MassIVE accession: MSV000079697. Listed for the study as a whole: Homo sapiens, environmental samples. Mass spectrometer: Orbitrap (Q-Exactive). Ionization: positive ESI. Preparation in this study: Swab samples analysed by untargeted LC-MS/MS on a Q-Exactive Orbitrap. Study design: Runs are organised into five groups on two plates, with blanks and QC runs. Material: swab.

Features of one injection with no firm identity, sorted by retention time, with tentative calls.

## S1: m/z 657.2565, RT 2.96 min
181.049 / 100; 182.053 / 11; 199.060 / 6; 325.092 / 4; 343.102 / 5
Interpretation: Best ion formula, uncertain: C34H41O13+.
Peak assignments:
  181.049 = C9H9O4+
  199.060 = C9H11O5+
  325.092 = C15H17O8+
  343.102 = C15H19O9+

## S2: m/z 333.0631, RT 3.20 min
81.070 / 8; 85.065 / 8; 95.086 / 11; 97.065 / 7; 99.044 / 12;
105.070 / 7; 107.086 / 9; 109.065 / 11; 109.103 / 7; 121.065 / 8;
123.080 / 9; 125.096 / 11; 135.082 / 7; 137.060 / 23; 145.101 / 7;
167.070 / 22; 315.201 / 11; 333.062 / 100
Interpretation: Likely Sulfadimethoxine, COc1cc(NS(=O)(=O)c2ccc(N)cc2)nc(OC)n1 (C12H14N4O4S, [M+Na]+). Another ion of the same compound would help confirm this.
Peak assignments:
  81.070 = C6H9+
  85.065 = C5H9O+
  95.086 = C7H11+
  97.065 = C6H9O+
  99.044 = C5H7O2+
  105.070 = C8H9+
  107.086 = C8H11+
  109.065 = C7H9O+
  121.065 = C8H9O+
  123.080 = C8H11O+
  125.096 = C8H13O+
  137.060 = C8H9O2+
  167.070 = C9H11O3+
  333.062 = C12H14N4NaO4S+ precursor

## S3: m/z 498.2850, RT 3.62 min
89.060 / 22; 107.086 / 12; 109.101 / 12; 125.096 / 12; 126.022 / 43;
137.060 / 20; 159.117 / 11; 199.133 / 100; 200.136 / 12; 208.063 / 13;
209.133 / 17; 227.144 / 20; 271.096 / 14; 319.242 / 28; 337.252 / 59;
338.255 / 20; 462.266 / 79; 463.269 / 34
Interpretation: Fragments with one fitting formula: 159.117 C12H15+, 125.096 C8H13O+, 109.101 C8H13+, 107.086 C8H11+, 89.060 C4H9O2+. No formula scored well. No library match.
